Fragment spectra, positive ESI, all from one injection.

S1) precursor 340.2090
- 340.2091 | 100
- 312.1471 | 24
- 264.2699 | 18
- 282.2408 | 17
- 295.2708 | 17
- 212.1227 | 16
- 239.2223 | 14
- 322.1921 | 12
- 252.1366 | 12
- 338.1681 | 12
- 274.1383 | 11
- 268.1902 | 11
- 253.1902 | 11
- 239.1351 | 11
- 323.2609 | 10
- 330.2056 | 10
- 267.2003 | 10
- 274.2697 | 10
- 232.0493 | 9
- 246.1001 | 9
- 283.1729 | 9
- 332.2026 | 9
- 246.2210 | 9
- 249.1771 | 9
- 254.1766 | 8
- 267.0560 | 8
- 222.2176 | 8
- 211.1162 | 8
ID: Composition C16H31NNaO5+; not identified further. Another ion of the same compound would help confirm this. Elutes at 5.4 min.

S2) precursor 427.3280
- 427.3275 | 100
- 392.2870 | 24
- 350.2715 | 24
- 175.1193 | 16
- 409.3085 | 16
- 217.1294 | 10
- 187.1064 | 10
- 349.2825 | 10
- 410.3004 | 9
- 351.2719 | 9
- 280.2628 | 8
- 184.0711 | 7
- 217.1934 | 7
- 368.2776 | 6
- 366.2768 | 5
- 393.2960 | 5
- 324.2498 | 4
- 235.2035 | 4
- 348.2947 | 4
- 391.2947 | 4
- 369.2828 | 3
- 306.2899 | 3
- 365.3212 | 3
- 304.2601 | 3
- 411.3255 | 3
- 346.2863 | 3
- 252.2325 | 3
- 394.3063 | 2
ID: Mass differences fit NH3 to 410.3004, C6H6 to 349.2825. No confident formula. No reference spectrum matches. Elutes at 5.5 min.

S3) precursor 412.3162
- 341.2805 | 100 = C19H37N2O3+ loss of C3H5NO
- 187.1085 | 70 = C8H15N2O3+
- 395.2910 | 59 = C22H39N2O4+ loss of NH3
- 266.2503 | 29
- 186.1257 | 24
- 295.2737 | 22 = C18H35N2O+ loss of C4H7NO3
- 394.2999 | 15
- 378.2767 | 12
- 336.2550 | 11
- 349.2721 | 11
- 188.1091 | 10
- 342.2808 | 10
- 396.2987 | 10
- 369.3104 | 9 = C21H41N2O3+ loss of HNCO
- 229.1213 | 9
- 280.2725 | 7
- 169.0962 | 7 = C8H13N2O2+
- 286.1961 | 7
- 275.1582 | 7
- 246.0277 | 6
- 292.2551 | 6
- 333.2798 | 6
- 307.2917 | 6
- 356.2584 | 6
- 217.1326 | 6 = C13H17N2O+ loss of C9H25NO3
- 356.1450 | 6
- 195.0731 | 6
- 313.1992 | 6
ID: Ion formula probably C22H42N3O4+. Elutes at 5.2 min.

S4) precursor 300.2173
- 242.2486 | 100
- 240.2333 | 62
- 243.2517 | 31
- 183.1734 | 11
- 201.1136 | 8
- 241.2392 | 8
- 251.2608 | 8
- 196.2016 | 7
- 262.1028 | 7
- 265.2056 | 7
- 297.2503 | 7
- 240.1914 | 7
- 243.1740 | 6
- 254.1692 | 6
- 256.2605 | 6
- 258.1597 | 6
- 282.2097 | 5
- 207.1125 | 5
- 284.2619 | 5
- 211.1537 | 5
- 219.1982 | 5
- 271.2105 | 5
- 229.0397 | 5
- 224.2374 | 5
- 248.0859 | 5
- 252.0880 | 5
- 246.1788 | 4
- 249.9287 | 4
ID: Ion formula probably C16H30NO4+. Another ion of the same compound would help confirm this. Much of the strong signal is not assigned to this ion. Elutes at 5.5 min.

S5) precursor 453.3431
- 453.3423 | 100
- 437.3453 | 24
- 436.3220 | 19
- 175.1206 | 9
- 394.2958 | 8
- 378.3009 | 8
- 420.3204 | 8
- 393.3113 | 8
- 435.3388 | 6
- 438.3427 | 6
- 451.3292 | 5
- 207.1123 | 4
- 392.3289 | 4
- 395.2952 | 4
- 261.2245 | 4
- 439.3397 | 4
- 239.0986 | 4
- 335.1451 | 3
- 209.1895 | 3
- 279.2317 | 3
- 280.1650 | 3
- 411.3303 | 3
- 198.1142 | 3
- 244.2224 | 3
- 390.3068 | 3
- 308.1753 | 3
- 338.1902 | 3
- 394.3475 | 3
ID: Ion formula probably C24H45N4O4+. Elutes at 5.2 min.

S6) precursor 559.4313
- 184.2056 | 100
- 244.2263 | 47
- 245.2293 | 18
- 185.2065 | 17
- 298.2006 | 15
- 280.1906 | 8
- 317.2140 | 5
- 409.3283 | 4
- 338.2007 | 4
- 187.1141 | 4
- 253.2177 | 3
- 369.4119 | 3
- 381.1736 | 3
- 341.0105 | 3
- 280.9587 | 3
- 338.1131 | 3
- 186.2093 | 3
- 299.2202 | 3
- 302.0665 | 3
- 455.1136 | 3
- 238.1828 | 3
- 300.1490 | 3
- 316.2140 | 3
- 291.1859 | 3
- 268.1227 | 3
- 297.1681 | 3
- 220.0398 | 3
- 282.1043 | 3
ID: Ranked ion formulas (unconfirmed): C30H59N2O7+, score 0.22. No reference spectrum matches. Elutes at 5.2 min.

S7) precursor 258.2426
- 184.2064 | 100 = C12H26N+ loss of C3H6O2
- 198.2212 | 24 = C13H28N+ loss of C2H4O2
- 185.2087 | 17
- 191.1851 | 5
- 199.2223 | 3
- 241.2182 | 3
- 213.2404 | 2
- 258.2442 | 2 = C15H32NO2+ precursor
ID: Ion C15H32NO2+, likely [M+H]+ of C15H31NO2; structure open. Elutes at 5.5 min.

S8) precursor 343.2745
- 284.2256 | 100 = C19H28N2+•
- 343.2737 | 80 = C22H35N2O+ precursor
- 326.2460 | 37 = C22H32NO+ loss of NH3
- 175.1215 | 21
- 240.2365 | 14
- 283.2421 | 14 = C21H31+ loss of CH4N2O
- 186.1855 | 13 = C11H24NO+ loss of C11H11N
- 285.2253 | 10
- 327.2427 | 6 = C21H31N2O+ loss of CH4
- 176.1266 | 5
- 225.1552 | 4
- 175.1971 | 3
- 239.2534 | 3
- 202.1155 | 3
- 328.2437 | 3
- 265.2246 | 3
- 201.9897 | 2
- 287.3101 | 2
- 239.0958 | 2
- 249.1845 | 2
- 188.2023 | 2
- 280.2407 | 2
- 282.2031 | 2
- 341.2102 | 2
- 270.1763 | 2
- 309.2170 | 2
- 309.1433 | 2
- 284.2969 | 2
ID: Ion formula probably C22H35N2O+. Elutes at 4.8 min.

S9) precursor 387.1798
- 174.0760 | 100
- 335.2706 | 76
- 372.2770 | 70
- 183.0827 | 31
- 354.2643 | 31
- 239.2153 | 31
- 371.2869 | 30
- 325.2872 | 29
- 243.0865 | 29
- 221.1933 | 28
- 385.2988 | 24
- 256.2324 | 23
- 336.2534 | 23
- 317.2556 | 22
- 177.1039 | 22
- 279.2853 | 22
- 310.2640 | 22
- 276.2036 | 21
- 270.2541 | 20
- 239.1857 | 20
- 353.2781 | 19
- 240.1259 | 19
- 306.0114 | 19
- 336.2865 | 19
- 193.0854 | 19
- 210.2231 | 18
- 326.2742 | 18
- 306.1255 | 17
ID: Composition C22H27O6+; not identified further. A better scan would help confirm this. Much of the strong signal is not assigned to this ion. Elutes at 5.3 min.

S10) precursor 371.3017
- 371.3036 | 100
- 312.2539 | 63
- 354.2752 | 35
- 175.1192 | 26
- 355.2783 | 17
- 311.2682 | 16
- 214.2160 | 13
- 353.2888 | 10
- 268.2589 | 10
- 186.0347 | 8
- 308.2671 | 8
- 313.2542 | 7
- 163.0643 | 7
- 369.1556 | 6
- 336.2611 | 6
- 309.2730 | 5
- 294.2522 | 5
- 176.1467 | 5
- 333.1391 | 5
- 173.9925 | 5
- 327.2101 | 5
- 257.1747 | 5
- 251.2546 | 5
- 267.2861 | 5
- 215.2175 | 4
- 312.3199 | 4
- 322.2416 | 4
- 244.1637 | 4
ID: Mass differences fit NH3 to 354.2752. Ranked ion formulas (unconfirmed): C19H39N4O3+, score 0.97. Top candidate: [M+H]+ of C19H38N4O3. Assuming C19H39N4O3+: fragments: 354.2752 C19H36N3O3+, 312.2539 C18H34NO3+, 311.2682 C18H35N2O2+, 214.2160 C13H28NO+, 175.1192 C6H15N4O2+. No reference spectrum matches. Elutes at 5.4 min.

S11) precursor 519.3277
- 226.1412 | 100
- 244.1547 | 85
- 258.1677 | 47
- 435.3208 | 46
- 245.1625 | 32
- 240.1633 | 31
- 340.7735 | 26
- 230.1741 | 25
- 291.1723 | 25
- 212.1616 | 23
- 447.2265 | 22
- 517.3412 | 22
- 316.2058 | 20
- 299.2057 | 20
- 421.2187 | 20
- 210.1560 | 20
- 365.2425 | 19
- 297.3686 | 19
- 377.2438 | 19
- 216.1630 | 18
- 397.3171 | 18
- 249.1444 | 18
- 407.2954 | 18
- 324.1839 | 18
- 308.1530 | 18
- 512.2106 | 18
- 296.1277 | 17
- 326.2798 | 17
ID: Ion formula probably C28H48NaO7+. Another ion of the same compound would help confirm this. Much of the strong signal is not assigned to this ion. Elutes at 5.5 min.

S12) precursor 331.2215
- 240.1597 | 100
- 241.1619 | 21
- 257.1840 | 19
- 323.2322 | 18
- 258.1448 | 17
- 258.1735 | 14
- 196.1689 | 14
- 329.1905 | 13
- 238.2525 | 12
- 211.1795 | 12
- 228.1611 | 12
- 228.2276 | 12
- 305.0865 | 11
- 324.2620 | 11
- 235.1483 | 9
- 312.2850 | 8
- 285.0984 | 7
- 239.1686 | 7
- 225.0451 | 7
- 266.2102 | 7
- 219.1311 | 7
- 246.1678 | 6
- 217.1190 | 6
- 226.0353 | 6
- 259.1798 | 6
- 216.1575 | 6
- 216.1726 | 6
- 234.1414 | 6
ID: Ranked ion formulas (unconfirmed): C16H31N2O5+, score 0.11. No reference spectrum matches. Elutes at 5.0 min.

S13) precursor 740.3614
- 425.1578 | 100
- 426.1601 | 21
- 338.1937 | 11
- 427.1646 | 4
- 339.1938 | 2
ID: Ranked ion formulas (unconfirmed): C38H55NNaO12+, score 0.35. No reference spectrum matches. Elutes at 5.2 min.

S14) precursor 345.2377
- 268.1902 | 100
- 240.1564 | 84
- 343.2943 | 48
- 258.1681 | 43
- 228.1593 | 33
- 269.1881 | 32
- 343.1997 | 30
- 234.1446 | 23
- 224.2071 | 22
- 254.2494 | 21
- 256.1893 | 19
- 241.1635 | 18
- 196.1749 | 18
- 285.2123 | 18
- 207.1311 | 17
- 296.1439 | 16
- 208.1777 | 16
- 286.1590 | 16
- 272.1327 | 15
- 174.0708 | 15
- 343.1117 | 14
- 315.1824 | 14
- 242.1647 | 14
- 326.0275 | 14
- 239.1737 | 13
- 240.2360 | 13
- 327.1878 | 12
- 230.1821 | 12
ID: Ion formula probably C17H33N2O5+. Much of the strong signal is not assigned to this ion. Elutes at 5.4 min.

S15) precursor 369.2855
- 369.2856 | 100 = C19H37N4O3+ precursor
- 310.2383 | 75 = C18H32NO3+ loss of CH5N3
- 352.2634 | 19
- 175.1184 | 16 = C6H15N4O2+ loss of C13H22O
- 309.2549 | 11
- 266.2525 | 8
- 195.1770 | 7
- 311.2469 | 5
- 306.2536 | 5 = C18H32N3O+ loss of CH5NO2
- 177.1720 | 5
- 264.2328 | 4 = C17H30NO+ loss of C2H7N3O2
- 194.1947 | 3
- 308.2673 | 3
- 212.2011 | 3 = C13H26NO+ loss of C6H11N3O2
- 294.2402 | 3
- 327.2590 | 3
- 233.1535 | 2
- 264.0920 | 2
- 291.2484 | 2
- 229.1966 | 2
- 287.1825 | 2
- 310.3247 | 2
- 271.9936 | 2
- 265.2671 | 2
- 224.2017 | 2
- 308.1831 | 2
- 185.0733 | 2
- 263.2058 | 2
ID: Ion C19H37N4O3+, likely [M+H]+ of C19H36N4O3; structure open. Class: Carboxylic acids and derivatives. Elutes at 5.1 min.

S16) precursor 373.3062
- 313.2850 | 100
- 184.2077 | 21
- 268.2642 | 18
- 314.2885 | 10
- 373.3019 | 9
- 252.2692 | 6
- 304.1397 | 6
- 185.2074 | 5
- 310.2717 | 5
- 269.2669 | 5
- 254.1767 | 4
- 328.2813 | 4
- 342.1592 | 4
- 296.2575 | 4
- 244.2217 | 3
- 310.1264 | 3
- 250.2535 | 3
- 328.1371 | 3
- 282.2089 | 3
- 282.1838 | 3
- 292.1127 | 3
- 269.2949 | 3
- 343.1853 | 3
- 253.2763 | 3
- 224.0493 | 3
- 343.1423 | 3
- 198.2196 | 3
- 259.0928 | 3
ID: Mass differences fit C2H4O2 to 313.2850. Ranked ion formulas (unconfirmed): C20H41N2O4+, score 0.34. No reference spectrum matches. Elutes at 4.7 min.

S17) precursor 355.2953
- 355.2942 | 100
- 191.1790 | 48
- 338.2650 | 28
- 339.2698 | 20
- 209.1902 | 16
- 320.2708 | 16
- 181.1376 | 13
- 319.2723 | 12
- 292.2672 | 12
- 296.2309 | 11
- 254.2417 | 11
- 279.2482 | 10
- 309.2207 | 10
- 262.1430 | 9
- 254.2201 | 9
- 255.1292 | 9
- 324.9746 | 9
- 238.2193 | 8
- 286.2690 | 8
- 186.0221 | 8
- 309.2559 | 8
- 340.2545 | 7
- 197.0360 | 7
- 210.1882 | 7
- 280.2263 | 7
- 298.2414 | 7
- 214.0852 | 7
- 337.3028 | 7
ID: Ion formula probably C20H39N2O3+. Elutes at 5.3 min.

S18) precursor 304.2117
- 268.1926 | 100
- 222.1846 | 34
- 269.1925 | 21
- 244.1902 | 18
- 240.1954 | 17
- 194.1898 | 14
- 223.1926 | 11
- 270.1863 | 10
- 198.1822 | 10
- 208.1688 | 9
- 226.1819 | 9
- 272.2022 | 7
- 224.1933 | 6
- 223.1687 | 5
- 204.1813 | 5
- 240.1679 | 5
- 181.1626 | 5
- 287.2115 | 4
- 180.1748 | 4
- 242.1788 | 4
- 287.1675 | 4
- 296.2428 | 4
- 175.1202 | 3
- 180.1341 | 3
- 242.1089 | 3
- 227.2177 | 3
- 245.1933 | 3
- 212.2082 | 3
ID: Ion formula probably C15H30NO5+. Elutes at 5.0 min.

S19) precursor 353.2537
- 294.2064 | 100 = C17H28NO3+ loss of CH5N3
- 353.2541 | 56 = C18H33N4O3+ precursor
- 175.1185 | 33 = C6H15N4O2+ loss of C12H18O
- 295.2077 | 24
- 336.2238 | 21
- 296.2226 | 20 = C17H30NO3+ loss of CH3N3
- 196.1648 | 16
- 248.2089 | 11
- 290.2222 | 9 = C17H28N3O+ loss of CH5NO2
- 293.2213 | 8 = C17H29N2O2+ loss of CH4N2O
- 167.0082 | 7
- 337.2282 | 7
- 252.2327 | 6 = C16H30NO+ loss of C2H3N3O2
- 335.2558 | 6
- 222.1608 | 6 = C12H20N3O+ loss of C6H13NO2
- 252.1593 | 6 = C14H22NO3+ loss of C4H11N3
- 267.1011 | 6
- 301.0691 | 5
- 250.2129 | 5 = C11H28N3O3+ loss of C7H5N
- 338.2461 | 5
- 249.2321 | 5 = C16H29N2+ loss of C2H4N2O3
- 351.2178 | 4
- 230.2106 | 4 = C13H28NO2+ loss of C5H5N3O
- 194.1257 | 4
- 282.9824 | 4
- 198.1878 | 4
- 184.0715 | 4
- 197.0525 | 4
ID: Ion formula probably C18H33N4O3+. Elutes at 4.9 min.

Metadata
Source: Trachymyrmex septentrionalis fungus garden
Acquired on: maXis
Study design: Fungus garden samples from the ant Trachymyrmex septentrionalis were collected at several sites and extracted for untargeted LC-MS/MS. The data serve as a test set for the Network Annotation Propagation tool, with no experimental comparison.
This injection: extract: dichloromethane/methanol; method: C18 reversed phase, ESI, maXis Q-TOF; material: fungus garden
Study: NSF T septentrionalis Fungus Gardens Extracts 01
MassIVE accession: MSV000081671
